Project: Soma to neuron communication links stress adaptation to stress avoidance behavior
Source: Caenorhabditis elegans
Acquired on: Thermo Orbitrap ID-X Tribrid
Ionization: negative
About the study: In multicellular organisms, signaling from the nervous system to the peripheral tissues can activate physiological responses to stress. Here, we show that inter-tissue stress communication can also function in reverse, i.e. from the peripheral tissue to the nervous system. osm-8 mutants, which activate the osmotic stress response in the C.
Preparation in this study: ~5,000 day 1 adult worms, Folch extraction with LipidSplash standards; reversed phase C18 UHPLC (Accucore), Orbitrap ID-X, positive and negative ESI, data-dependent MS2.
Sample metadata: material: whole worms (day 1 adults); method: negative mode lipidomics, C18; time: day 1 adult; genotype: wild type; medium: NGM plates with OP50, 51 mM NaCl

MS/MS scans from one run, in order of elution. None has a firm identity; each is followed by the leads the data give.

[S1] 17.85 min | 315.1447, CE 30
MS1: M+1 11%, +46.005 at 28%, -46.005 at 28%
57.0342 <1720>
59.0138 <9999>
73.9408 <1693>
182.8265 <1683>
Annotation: Tentative composition C15H23O7-.
Annotated peaks: 59.0138 = C2H3O2-; 57.0342 = C3H5O-

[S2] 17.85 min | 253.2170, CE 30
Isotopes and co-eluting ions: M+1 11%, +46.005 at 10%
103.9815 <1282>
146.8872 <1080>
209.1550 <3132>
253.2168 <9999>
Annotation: Ion C16H29O2-, likely [M-H]- of C16H30O2; structure open.
Annotated peaks: 253.2168 = C16H29O2- (precursor); 209.1550 = C13H21O2-

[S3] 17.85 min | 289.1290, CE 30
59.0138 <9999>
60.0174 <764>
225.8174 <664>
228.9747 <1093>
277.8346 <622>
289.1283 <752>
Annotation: Tentative composition C13H21O7-. The spectrum may be mixed.
Annotated peaks: 289.1283 = C13H21O7- (precursor); 59.0138 = C2H3O2-

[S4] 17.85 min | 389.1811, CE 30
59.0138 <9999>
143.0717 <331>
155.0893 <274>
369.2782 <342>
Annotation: Tentative composition C18H29O9-. The spectrum may be mixed.
Annotated peaks: 59.0138 = C2H3O2-

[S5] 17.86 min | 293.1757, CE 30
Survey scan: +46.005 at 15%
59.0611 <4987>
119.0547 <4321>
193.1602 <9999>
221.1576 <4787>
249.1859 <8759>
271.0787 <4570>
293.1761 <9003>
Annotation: Tentative composition C17H25O4-.
Annotated peaks: 293.1761 = C17H25O4- (precursor); 249.1859 = C16H25O2-; 193.1602 = C13H21O-

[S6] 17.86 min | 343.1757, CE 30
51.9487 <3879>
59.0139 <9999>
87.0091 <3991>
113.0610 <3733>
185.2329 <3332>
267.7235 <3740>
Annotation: Tentative composition C17H27O7-. The spectrum may be mixed.
Annotated peaks: 113.0610 = C6H9O2-; 87.0091 = C3H3O3-; 59.0139 = C2H3O2-

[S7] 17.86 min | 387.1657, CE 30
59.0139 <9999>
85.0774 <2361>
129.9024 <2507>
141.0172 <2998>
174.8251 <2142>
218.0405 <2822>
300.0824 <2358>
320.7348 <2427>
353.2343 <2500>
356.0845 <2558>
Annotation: Tentative composition C18H27O9-. This scan alone may not settle the call. Much of the strong signal is not assigned to this ion. The spectrum may be mixed.

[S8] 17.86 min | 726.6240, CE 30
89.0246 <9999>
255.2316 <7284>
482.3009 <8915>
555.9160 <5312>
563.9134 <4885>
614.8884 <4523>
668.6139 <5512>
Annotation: Composition C43H84NO7-; not identified further. This ion alone may not settle the call.

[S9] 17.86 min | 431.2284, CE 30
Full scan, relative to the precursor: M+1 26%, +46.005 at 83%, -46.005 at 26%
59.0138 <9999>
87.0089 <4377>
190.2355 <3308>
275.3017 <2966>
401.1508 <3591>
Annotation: Composition C21H35O9-; not identified further. This scan alone may not settle the call.
Annotated peaks: 87.0089 = C3H3O3-; 59.0138 = C2H3O2-

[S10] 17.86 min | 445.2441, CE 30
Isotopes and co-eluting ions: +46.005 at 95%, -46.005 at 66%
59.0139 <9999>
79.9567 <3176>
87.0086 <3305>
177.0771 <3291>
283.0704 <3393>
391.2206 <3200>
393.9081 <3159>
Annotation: Tentative composition C22H37O9-. This scan alone may not settle the call.
Annotated peaks: 177.0771 = C7H13O5-; 87.0086 = C3H3O3-; 59.0139 = C2H3O2-

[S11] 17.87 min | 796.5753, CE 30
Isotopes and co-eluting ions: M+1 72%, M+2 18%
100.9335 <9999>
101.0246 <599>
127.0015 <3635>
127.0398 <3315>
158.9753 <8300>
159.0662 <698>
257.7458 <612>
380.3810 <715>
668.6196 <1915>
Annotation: No formula scored well. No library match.

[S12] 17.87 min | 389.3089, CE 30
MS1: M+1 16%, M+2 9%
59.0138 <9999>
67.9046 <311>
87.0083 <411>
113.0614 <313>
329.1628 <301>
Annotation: Candidate ion formulas, none certain: C22H45O3S- 0.42. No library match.

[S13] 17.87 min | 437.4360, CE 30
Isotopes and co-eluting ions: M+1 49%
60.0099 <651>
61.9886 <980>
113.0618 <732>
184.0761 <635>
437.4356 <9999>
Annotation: Tentative composition C29H57O2-. This scan alone may not settle the call.

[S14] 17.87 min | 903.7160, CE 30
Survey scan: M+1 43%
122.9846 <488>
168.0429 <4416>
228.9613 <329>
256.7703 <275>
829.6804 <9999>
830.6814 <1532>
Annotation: A weak lead: SM 43:1;O3, C48H97N2O7P, [M+CH3COO]-.
Annotated peaks: 829.6804 = C47H94N2O7P-; 168.0429 = C4H11NO4P-; 122.9846 = C2H4O4P-

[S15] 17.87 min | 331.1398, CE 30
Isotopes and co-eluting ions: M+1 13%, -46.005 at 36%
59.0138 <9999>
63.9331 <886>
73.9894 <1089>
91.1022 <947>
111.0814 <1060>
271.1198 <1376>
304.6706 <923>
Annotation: Tentative composition C15H23O8-.
Annotated peaks: 111.0814 = C7H11O-; 59.0138 = C2H3O2-

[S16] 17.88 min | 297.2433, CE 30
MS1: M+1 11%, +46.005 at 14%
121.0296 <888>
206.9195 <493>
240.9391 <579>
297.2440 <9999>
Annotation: Composition C18H33O3-; not identified further. This scan alone may not settle the call.

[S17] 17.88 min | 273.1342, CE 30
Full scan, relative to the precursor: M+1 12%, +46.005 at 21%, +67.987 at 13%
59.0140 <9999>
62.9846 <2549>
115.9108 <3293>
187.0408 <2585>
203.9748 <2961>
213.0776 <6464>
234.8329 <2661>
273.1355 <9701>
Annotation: Composition C13H21O6-; not identified further. This scan alone may not settle the call.
Annotated peaks: 273.1355 = C13H21O6- (precursor); 213.0776 = C10H13O5-; 59.0140 = C2H3O2-

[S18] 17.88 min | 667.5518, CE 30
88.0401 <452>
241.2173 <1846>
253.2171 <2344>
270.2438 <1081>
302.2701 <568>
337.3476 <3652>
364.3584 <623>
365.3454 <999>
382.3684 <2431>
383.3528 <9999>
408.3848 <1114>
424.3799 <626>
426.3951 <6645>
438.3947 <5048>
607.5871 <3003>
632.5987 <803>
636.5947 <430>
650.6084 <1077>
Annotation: Candidate ion formulas, none certain: C41H71N4O3- 0.23. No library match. The spectrum may be mixed.

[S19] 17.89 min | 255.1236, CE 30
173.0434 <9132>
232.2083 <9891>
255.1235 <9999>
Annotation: Composition C13H19O5-; not identified further. This scan alone may not settle the call. The spectrum may be mixed.

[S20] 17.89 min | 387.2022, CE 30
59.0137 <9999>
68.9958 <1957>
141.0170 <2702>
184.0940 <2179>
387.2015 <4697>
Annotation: Tentative composition C19H31O8-. This scan alone may not settle the call. The spectrum may be mixed.
Annotated peaks: 387.2015 = C19H31O8- (precursor); 59.0137 = C2H3O2-

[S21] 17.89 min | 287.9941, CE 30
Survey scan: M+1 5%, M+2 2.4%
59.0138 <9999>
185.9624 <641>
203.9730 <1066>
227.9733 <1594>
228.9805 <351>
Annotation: Neutral losses: C2H4O2 to 227.9733. Candidate ion formulas, none certain: C8H8N3O5P2- 0.69; C6H11NO8PS- 0.19. If right, neutral C8H9N3O5P2, [M-H]-. Assuming C8H8N3O5P2-: fragments: 227.9733 C6H4N3O3P2-, 203.9730 C4H4N3O3P2-, 59.0138 C2H3O2-. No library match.

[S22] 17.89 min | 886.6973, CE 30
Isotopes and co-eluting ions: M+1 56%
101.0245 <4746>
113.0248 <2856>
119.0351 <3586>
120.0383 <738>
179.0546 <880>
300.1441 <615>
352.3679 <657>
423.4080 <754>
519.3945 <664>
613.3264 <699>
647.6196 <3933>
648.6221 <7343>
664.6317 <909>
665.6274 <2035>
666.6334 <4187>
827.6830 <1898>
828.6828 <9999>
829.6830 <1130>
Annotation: Tentative composition C50H96NO11-.

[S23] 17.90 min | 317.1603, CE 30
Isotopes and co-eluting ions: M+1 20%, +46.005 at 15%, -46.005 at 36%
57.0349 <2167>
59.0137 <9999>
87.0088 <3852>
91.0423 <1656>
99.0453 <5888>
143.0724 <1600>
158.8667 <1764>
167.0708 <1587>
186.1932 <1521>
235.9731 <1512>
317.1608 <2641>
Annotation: Tentative composition C15H25O7-.
Annotated peaks: 317.1608 = C15H25O7- (precursor); 167.0708 = C9H11O3-; 99.0453 = C5H7O2-; 87.0088 = C3H3O3-; 59.0137 = C2H3O2-; 57.0349 = C3H5O-

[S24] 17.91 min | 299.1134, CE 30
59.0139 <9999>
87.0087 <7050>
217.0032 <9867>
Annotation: Tentative composition C14H19O7-. This scan alone may not settle the call. The spectrum may be mixed.
Annotated peaks: 87.0087 = C3H3O3-; 59.0139 = C2H3O2-

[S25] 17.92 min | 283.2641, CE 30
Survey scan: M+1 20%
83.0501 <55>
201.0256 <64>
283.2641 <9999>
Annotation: Tentative composition C18H35O2-. This scan alone may not settle the call.
